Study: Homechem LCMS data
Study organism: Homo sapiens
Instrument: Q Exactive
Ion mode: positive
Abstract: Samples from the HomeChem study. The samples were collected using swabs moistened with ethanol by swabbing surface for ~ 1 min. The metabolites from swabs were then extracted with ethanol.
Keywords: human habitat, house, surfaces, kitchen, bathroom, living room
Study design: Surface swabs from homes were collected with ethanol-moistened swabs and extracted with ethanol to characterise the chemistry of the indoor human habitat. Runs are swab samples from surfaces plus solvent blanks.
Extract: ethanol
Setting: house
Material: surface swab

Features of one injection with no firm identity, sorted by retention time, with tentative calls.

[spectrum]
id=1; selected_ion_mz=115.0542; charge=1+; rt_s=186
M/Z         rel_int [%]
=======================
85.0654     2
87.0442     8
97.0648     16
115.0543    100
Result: Tentative composition C9H7+. Possibly formed in the source.

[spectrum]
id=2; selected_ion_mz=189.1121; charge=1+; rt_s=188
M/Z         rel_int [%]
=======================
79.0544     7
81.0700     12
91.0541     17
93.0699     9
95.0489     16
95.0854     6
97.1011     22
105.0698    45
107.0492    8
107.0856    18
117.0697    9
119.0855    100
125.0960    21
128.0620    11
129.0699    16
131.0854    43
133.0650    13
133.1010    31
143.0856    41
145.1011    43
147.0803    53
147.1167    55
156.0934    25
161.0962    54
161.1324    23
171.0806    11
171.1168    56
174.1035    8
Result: C9H17O4+; most likely C9H16O4 as [M+H]+. No structure assigned.

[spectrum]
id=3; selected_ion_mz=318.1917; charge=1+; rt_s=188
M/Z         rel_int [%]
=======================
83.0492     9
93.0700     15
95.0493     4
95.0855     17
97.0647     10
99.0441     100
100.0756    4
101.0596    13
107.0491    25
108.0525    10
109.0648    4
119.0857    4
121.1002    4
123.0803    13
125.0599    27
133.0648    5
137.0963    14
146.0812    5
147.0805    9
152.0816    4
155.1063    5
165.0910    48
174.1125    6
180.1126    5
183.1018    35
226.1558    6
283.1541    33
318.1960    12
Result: C15H28NO6+; most likely C15H24O6 as [M+NH4]+. No structure assigned.
Peaks: 83.0492 = C5H7O+; 93.0700 = C7H9+; 95.0493 = C6H7O+; 95.0855 = C7H11+; 97.0647 = C6H9O+; 99.0441 = C5H7O2+; 101.0596 = C5H9O2+; 107.0491 = C7H7O+; 109.0648 = C7H9O+; 119.0857 = C9H11+; 121.1002 = C9H13+; 123.0803 = C8H11O+; 125.0599 = C7H9O2+; 133.0648 = C9H9O+; 137.0963 = C9H13O+; 147.0805 = C10H11O+; 155.1063 = C9H15O2+; 165.0910 = C10H13O2+; 174.1125 = C8H16NO3+; 183.1018 = C10H15O3+; 283.1541 = C15H23O5+ loss of H2O + NH3

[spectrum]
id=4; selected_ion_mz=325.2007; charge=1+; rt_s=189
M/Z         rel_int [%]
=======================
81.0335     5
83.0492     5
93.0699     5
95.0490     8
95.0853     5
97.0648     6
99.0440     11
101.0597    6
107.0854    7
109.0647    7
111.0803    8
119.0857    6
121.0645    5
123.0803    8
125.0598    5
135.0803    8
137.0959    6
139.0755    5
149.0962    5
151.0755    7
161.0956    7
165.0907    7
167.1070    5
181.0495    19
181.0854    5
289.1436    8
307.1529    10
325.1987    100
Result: Small ions: 167.1070 C10H15O2+, 151.0755 C9H11O2+, 149.0962 C10H13O+, 139.0755 C8H11O2+, 137.0959 C9H13O+, 125.0598 C7H9O2+, 123.0803 C8H11O+, 121.0645 C8H9O+, 119.0857 C9H11+, 111.0803 C7H11O+, 109.0647 C7H9O+, 107.0854 C8H11+, 101.0597 C5H9O2+, 99.0440 C5H7O2+, 97.0648 C6H9O+, 95.0853 C7H11+, 95.0490 C6H7O+, 93.0699 C7H9+, 83.0492 C5H7O+, 81.0335 C5H5O+. Formula: undetermined. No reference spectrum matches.

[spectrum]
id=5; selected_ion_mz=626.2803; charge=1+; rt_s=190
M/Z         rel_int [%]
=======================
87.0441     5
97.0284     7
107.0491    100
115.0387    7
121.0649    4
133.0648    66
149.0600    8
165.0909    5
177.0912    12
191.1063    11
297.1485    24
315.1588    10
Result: Tentatively O=C(CCc1ccc(O)cc1)CC(CCc1ccc(O)cc1)OC1OCC(O)C(OC2OC(CO)C(O)C(O)C2O)C1O or a related isomer (C30H40O13, [M+NH4]+).
Peaks: 87.0441 = C4H7O2+; 97.0284 = C5H5O2+; 107.0491 = C7H7O+; 115.0387 = C5H7O3+; 133.0648 = C9H9O+; 149.0600 = C9H9O2+; 165.0909 = C10H13O2+; 177.0912 = C11H13O2+; 191.1063 = C12H15O2+; 297.1485 = C19H21O3+; 315.1588 = C19H23O4+
Chance of each structure for C30H40O13 [M+NH4]+: O=C(CCc1ccc(O)cc1)CC(CCc1ccc(O)cc1)OC1OC(CO)C(O)C(O)C1OC1OCC(O)(CO)C1O, p=5%; O=C(CCc1ccc(O)cc1)CC(CCc1ccc(O)cc1)OC1OC(COC2OC(CO)C(O)C2O)C(O)C(O)C1O, p=4%; O=C(CCc1ccc(O)cc1)CC(CCc1ccc(O)cc1)OC1OC(COC2OCC(O)(CO)C2O)C(O)C(O)C1O, p=4%; O=C(CCc1ccc(O)cc1)CC(CCc1ccc(O)cc1)OC1OCC(O)C(OC2OC(CO)C(O)C(O)C2O)C1O, p=3%; none of these, p=84%

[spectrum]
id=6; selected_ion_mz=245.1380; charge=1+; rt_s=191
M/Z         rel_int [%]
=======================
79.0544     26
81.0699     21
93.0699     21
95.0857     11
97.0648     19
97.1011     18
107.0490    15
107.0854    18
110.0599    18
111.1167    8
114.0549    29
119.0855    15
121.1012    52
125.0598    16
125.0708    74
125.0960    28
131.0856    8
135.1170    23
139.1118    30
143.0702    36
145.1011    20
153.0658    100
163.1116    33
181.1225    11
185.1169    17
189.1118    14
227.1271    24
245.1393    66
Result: Tentative composition C12H21O5+.
Peaks: 79.0544 = C6H7+; 81.0699 = C6H9+; 93.0699 = C7H9+; 95.0857 = C7H11+; 97.0648 = C6H9O+; 97.1011 = C7H13+; 107.0490 = C7H7O+; 107.0854 = C8H11+; 111.1167 = C8H15+; 119.0855 = C9H11+; 121.1012 = C9H13+; 125.0598 = C7H9O2+; 131.0856 = C10H11+; 135.1170 = C10H15+; 139.1118 = C9H15O+; 143.0702 = C7H11O3+; 145.1011 = C11H13+; 163.1116 = C11H15O+ loss of CH6O4; 181.1225 = C11H17O2+ loss of CH2O2 + H2O; 185.1169 = C10H17O3+ loss of C2H4O2; 189.1118 = C9H17O4+ loss of C3H4O; 227.1271 = C12H19O4+ loss of H2O; 245.1393 = precursor

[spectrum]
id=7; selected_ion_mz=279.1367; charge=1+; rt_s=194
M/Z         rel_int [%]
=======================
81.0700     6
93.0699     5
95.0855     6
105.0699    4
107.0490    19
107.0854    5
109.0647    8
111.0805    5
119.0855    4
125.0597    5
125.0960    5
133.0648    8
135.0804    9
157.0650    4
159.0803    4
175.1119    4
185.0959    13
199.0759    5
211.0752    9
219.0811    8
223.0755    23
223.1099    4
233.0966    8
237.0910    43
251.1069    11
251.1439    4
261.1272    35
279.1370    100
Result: C19H19O2+; most likely C19H18O2 as [M+H]+. No structure assigned.
Peaks: 81.0700 = C6H9+; 93.0699 = C7H9+; 95.0855 = C7H11+; 105.0699 = C8H9+; 107.0490 = C7H7O+; 107.0854 = C8H11+; 109.0647 = C7H9O+; 111.0805 = C7H11O+; 119.0855 = C9H11+; 125.0597 = C7H9O2+; 133.0648 = C9H9O+; 157.0650 = C11H9O+; 159.0803 = C11H11O+; 175.1119 = C12H15O+; 185.0959 = C13H13O+ loss of C6H6O; 199.0759 = C13H11O2+ loss of C6H8; 211.0752 = C14H11O2+ loss of C5H8; 219.0811 = C16H11O+ loss of C3H8O; 223.0755 = C15H11O2+ loss of C4H8; 233.0966 = C17H13O+ loss of C2H6O; 237.0910 = C16H13O2+ loss of C3H6; 251.1069 = C17H15O2+ loss of C2H4; 251.1439 = C18H19O+ loss of CO; 261.1272 = C19H17O+ loss of H2O; 279.1370 = precursor
Chance of each structure for C19H18O2 [M+H]+: Oc1ccc2cc1-c1cc(ccc1O)CCC=CC=CC2, p=10%; none of these, p=90%

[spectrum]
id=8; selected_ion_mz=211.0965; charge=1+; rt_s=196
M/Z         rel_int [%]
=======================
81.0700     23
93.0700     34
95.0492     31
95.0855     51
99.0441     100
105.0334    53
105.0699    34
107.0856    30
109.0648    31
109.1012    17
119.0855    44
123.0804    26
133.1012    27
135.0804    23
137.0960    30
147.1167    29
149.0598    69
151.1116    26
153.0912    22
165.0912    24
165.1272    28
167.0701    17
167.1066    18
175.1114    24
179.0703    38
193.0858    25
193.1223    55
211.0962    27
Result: Tentatively 2-(2-Hydroxyethoxy)ethyl benzoate, O=C(OCCOCCO)c1ccccc1 (C11H14O4, [M+H]+).
Peaks: 81.0700 = C6H9+; 93.0700 = C7H9+; 95.0492 = C6H7O+; 95.0855 = C7H11+; 99.0441 = C5H7O2+; 105.0334 = C7H5O+; 105.0699 = C8H9+; 107.0856 = C8H11+; 109.0648 = C7H9O+; 109.1012 = C8H13+; 119.0855 = C9H11+ loss of C2H4O4; 123.0804 = C8H11O+ loss of C3H4O3; 133.1012 = C10H13+ loss of CH2O4; 137.0960 = C9H13O+ loss of C2H2O3; 149.0598 = C9H9O2+ loss of C2H6O2; 153.0912 = C9H13O2+ loss of C2H2O2; 165.0912 = C10H13O2+ loss of CH2O2; 167.0701 = C9H11O3+ loss of C2H4O; 167.1066 = C10H15O2+ loss of CO2; 179.0703 = C10H11O3+ loss of CH4O; 193.0858 = C11H13O3+ loss of H2O; 211.0962 = precursor
Chance of each structure for C11H14O4 [M+H]+: 2-(2-Hydroxyethoxy)ethyl benzoate, O=C(OCCOCCO)c1ccccc1, p=53%; none of these, p=47%

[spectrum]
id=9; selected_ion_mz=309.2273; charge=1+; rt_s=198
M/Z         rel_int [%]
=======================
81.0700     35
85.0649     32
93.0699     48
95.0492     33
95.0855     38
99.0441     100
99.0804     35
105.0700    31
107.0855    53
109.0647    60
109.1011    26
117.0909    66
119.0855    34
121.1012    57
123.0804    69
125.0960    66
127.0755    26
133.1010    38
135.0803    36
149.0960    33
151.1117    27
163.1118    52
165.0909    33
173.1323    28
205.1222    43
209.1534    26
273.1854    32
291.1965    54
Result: C15H33O6+; most likely C15H32O6 as [M+H]+. No structure assigned. This scan alone may not settle the call.
Peaks: 81.0700 = C6H9+; 85.0649 = C5H9O+; 93.0699 = C7H9+; 95.0492 = C6H7O+; 95.0855 = C7H11+; 99.0441 = C5H7O2+; 99.0804 = C6H11O+; 105.0700 = C8H9+; 107.0855 = C8H11+; 109.0647 = C7H9O+; 109.1011 = C8H13+; 117.0909 = C6H13O2+; 119.0855 = C9H11+; 121.1012 = C9H13+; 123.0804 = C8H11O+; 127.0755 = C7H11O2+; 133.1010 = C10H13+; 149.0960 = C10H13O+; 151.1117 = C10H15O+; 163.1118 = C11H15O+; 165.0909 = C10H13O2+; 209.1534 = C13H21O2+

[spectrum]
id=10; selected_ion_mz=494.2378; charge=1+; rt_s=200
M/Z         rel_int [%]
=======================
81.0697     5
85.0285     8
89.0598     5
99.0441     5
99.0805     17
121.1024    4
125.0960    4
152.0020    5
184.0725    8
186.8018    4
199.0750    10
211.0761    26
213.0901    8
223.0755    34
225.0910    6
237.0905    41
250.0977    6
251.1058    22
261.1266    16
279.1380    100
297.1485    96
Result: Ion formula C25H36NO9+; adduct and structure open.
Peaks: 81.0697 = C6H9+; 85.0285 = C4H5O2+; 89.0598 = C4H9O2+; 99.0441 = C5H7O2+; 99.0805 = C6H11O+; 199.0750 = C13H11O2+; 211.0761 = C14H11O2+; 213.0901 = C14H13O2+; 223.0755 = C15H11O2+; 225.0910 = C15H13O2+; 237.0905 = C16H13O2+; 251.1058 = C17H15O2+; 261.1266 = C19H17O+; 297.1485 = C19H21O3+

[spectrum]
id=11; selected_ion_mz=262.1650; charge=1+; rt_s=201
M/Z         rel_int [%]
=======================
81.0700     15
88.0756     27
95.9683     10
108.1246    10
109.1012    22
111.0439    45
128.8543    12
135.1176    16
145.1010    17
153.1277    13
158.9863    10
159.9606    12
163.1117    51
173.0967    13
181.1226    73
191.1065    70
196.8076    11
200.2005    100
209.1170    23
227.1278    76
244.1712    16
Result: Ion formula C12H24NO5+; adduct and structure open.
Peaks: 81.0700 = C6H9+; 109.1012 = C8H13+; 111.0439 = C6H7O2+; 135.1176 = C10H15+; 145.1010 = C11H13+; 153.1277 = C10H17O+; 163.1117 = C11H15O+ loss of CH9NO4; 173.0967 = C12H13O+ loss of H11NO4; 181.1226 = C11H17O2+ loss of CH7NO3; 191.1065 = C12H15O2+ loss of H9NO3; 209.1170 = C12H17O3+ loss of 2 H2O + NH3; 227.1278 = C12H19O4+ loss of H2O + NH3

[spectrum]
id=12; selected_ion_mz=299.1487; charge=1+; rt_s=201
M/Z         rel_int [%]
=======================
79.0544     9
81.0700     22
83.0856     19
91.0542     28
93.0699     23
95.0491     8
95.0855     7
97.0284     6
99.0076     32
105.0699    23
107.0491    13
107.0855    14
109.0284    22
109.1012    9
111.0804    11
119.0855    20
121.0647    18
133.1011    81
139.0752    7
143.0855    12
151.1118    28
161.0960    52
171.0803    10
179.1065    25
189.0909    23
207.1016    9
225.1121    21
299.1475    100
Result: C15H23O6+; most likely C15H22O6 as [M+H]+. No structure assigned.
Peaks: 79.0544 = C6H7+; 81.0700 = C6H9+; 83.0856 = C6H11+; 91.0542 = C7H7+; 93.0699 = C7H9+; 95.0491 = C6H7O+; 95.0855 = C7H11+; 97.0284 = C5H5O2+; 99.0076 = C4H3O3+; 105.0699 = C8H9+; 107.0491 = C7H7O+; 107.0855 = C8H11+; 109.0284 = C6H5O2+; 109.1012 = C8H13+; 111.0804 = C7H11O+; 119.0855 = C9H11+; 121.0647 = C8H9O+; 133.1011 = C10H13+; 139.0752 = C8H11O2+; 143.0855 = C11H11+; 151.1118 = C10H15O+; 161.0960 = C11H13O+; 171.0803 = C12H11O+; 179.1065 = C11H15O2+; 189.0909 = C12H13O2+; 207.1016 = C12H15O3+ loss of C3H8O3; 225.1121 = C12H17O4+ loss of C3H6O2; 299.1475 = precursor

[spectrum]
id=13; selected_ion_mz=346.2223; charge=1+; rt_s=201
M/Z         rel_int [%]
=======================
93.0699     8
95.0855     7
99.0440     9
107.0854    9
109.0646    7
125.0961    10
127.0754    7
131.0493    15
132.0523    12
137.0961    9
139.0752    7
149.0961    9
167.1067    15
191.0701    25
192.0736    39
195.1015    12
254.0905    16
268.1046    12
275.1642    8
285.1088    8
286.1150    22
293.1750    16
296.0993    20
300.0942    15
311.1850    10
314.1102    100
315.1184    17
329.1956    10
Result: C17H32NO6+; most likely C17H28O6 as [M+NH4]+. No structure assigned. Much of the strong signal is not assigned to this ion.

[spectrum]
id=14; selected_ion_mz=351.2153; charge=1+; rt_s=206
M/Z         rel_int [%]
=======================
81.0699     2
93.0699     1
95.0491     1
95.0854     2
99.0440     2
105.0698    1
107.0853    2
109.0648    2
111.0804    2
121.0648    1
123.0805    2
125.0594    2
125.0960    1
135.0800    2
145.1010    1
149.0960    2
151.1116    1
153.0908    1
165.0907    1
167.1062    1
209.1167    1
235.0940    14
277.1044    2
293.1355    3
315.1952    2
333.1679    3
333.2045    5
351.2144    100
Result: Tentative composition C18H32NaO5+.
Peaks: 81.0699 = C6H9+; 93.0699 = C7H9+; 95.0491 = C6H7O+; 95.0854 = C7H11+; 99.0440 = C5H7O2+; 105.0698 = C8H9+; 107.0853 = C8H11+; 109.0648 = C7H9O+; 111.0804 = C7H11O+; 121.0648 = C8H9O+; 123.0805 = C8H11O+; 125.0594 = C7H9O2+; 145.1010 = C11H13+; 149.0960 = C10H13O+; 151.1116 = C10H15O+; 153.0908 = C9H13O2+; 165.0907 = C10H13O2+; 167.1062 = C10H15O2+; 209.1167 = C12H17O3+; 235.0940 = C11H16NaO4+; 293.1355 = C14H22NaO5+ loss of C4H10; 333.2045 = C18H30NaO4+ loss of H2O; 351.2144 = precursor

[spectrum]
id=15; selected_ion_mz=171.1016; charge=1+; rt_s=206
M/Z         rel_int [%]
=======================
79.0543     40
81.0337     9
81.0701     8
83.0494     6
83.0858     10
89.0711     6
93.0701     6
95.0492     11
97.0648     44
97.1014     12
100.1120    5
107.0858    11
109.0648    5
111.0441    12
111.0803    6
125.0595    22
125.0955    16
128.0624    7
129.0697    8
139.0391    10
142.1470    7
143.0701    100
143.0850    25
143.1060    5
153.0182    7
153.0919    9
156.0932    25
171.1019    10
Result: C9H15O3+; most likely C9H14O3 as [M+H]+. No structure assigned.
Peaks: 79.0543 = C6H7+ loss of C3H8O3; 81.0337 = C5H5O+ loss of C4H10O2; 81.0701 = C6H9+ loss of C3H6O3; 83.0494 = C5H7O+ loss of C4H8O2; 83.0858 = C6H11+ loss of C3H4O3; 93.0701 = C7H9+ loss of C2H6O3; 95.0492 = C6H7O+ loss of C3H8O2; 97.0648 = C6H9O+ loss of C3H6O2; 97.1014 = C7H13+ loss of C2H2O3; 107.0858 = C8H11+ loss of CH2O2 + H2O; 109.0648 = C7H9O+ loss of C2H6O2; 111.0441 = C6H7O2+ loss of C3H8O; 111.0803 = C7H11O+ loss of C2H4O2; 125.0595 = C7H9O2+ loss of C2H6O; 143.0701 = C7H11O3+ loss of C2H4; 143.1060 = C8H15O2+ loss of CO; 153.0919 = C9H13O2+ loss of H2O; 171.1019 = precursor

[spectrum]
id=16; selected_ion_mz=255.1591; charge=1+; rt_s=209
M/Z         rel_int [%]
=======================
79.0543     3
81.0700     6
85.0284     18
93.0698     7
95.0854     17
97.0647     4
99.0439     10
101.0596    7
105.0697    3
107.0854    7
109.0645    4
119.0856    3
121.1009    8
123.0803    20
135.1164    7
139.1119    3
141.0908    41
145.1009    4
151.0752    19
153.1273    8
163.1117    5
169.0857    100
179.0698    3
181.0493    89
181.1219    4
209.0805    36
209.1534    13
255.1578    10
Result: C14H23O4+; most likely C14H22O4 as [M+H]+. No structure assigned.
Peaks: 81.0700 = C6H9+; 85.0284 = C4H5O2+; 93.0698 = C7H9+; 95.0854 = C7H11+; 99.0439 = C5H7O2+; 101.0596 = C5H9O2+; 107.0854 = C8H11+; 121.1009 = C9H13+; 123.0803 = C8H11O+; 135.1164 = C10H15+; 141.0908 = C8H13O2+; 145.1009 = C11H13+; 151.0752 = C9H11O2+; 153.1273 = C10H17O+; 163.1117 = C11H15O+ loss of C3H8O3; 169.0857 = C9H13O3+ loss of C5H10O; 209.1534 = C13H21O2+ loss of CH2O2; 255.1578 = precursor

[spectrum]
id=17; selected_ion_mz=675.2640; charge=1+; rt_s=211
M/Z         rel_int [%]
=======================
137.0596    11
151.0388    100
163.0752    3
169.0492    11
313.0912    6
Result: Tentatively COc1cc(CC(CO)C(CO)Cc2ccc(OC3OC(COC(=O)c4ccc(O)c(OC)c4)C(O)C(O)C3O)c(OC)c2)ccc1O or a related isomer (C34H42O14, [M+H]+). Class: Lignan glycosides.
Peaks: 137.0596 = C8H9O2+; 151.0388 = C8H7O3+; 169.0492 = C8H9O4+; 313.0912 = C14H17O8+
Chance of each structure for C34H42O14 [M+H]+: COc1cc(CC(CO)C(CO)Cc2ccc(OC3OC(COC(=O)c4ccc(O)c(OC)c4)C(O)C(O)C3O)c(OC)c2)ccc1O, p=41%; none of these, p=59%

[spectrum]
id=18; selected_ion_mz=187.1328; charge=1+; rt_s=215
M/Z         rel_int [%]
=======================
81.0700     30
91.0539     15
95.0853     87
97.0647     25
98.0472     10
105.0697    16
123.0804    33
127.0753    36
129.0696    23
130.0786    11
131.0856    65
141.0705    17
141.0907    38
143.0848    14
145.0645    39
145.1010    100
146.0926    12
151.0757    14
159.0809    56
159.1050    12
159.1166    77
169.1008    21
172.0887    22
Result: C10H19O3+; most likely C10H18O3 as [M+H]+. No structure assigned.

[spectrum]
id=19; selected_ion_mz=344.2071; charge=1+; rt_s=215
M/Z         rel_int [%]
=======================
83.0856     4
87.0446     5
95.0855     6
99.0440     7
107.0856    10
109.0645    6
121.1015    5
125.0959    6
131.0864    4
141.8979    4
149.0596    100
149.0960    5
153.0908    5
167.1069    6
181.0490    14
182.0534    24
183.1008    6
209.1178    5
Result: Tentative composition C17H30NO6+. This ion alone may not settle the call.
Peaks: 83.0856 = C6H11+; 87.0446 = C4H7O2+; 95.0855 = C7H11+; 99.0440 = C5H7O2+; 107.0856 = C8H11+; 109.0645 = C7H9O+; 121.1015 = C9H13+; 131.0864 = C10H11+; 149.0596 = C9H9O2+; 149.0960 = C10H13O+; 153.0908 = C9H13O2+; 167.1069 = C10H15O2+; 181.0490 = C9H9O4+; 183.1008 = C10H15O3+; 209.1178 = C12H17O3+
